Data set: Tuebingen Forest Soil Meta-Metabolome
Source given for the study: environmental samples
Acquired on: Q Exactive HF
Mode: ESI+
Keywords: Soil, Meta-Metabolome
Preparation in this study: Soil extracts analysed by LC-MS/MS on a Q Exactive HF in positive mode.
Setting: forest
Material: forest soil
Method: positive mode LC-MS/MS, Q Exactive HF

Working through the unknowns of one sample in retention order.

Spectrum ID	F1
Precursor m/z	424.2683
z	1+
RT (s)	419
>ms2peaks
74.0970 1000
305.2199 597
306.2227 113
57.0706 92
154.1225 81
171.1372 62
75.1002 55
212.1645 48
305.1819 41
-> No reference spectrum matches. Formula candidates: C23H38NO6+ (53% of fragment height). Low-mass fragments fit 74.0970 C4H12N+.

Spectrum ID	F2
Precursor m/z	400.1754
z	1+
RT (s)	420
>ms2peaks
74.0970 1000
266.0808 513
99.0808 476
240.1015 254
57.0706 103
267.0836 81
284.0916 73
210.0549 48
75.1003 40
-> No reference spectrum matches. No formula scored well. Low-mass fragments fit 99.0808 C6H11O+, 74.0970 C4H12N+.

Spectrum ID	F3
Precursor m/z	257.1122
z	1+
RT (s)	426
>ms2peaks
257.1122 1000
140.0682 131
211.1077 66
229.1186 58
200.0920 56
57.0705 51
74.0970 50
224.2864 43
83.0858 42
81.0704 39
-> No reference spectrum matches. No formula scored well. Losses from the precursor: CO to 229.1186, CH2O2 to 211.1077. Low-mass fragments fit 83.0858 C6H11+, 81.0704 C6H9+, 74.0970 C4H12N+, 57.0705 C4H9+.

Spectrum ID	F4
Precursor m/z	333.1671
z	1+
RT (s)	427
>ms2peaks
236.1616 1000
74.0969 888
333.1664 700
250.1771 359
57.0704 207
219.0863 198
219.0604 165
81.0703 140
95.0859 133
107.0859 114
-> Tentative composition C17H26NaO5+. This ion alone may not settle the call.

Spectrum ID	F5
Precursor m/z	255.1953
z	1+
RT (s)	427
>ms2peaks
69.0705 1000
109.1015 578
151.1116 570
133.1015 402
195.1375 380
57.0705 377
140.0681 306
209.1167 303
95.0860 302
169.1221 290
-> C15H27O3+; most likely C15H26O3 as [M+H]+. No structure assigned.
Peaks: 57.0705 C4H9+ loss of C11H18O3; 69.0705 C5H9+ loss of C10H18O3; 95.0860 C7H11+ loss of C8H16O3; 109.1015 C8H13+ loss of C7H14O3; 133.1015 C10H13+ loss of C5H14O3; 151.1116 C10H15O+ loss of C5H12O2; 169.1221 C10H17O2+ loss of C5H10O

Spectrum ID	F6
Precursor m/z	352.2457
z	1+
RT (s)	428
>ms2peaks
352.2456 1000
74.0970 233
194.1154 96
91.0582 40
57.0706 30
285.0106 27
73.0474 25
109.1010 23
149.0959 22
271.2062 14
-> Tentative composition C18H35NNaO4+. This ion alone may not settle the call.
Peaks: 57.0706 C4H9+; 74.0970 C4H12N+; 109.1010 C8H13+; 149.0959 C10H13O+; 194.1154 C9H17NNaO2+ loss of C9H18O2; 352.2456 C18H35NNaO4+ (precursor)

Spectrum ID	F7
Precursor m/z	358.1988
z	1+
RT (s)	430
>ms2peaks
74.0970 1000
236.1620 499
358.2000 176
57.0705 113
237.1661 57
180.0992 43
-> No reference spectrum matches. No formula scored well. Low-mass fragments fit 74.0970 C4H12N+, 57.0705 C4H9+.

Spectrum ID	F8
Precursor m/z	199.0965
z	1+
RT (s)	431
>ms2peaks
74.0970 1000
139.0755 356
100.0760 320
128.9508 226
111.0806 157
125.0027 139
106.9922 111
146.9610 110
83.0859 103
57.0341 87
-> Tentative composition C10H15O4+. Some main peaks are unassigned, so the spectrum may be mixed.
